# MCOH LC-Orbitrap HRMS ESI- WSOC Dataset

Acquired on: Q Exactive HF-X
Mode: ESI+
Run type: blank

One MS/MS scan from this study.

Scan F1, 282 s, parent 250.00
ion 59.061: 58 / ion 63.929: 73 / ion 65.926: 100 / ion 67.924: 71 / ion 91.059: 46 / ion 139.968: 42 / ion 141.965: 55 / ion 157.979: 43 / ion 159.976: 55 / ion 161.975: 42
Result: Likely inorganic or metal-containing ion. This scan alone may not settle the call. (p = 0.78)
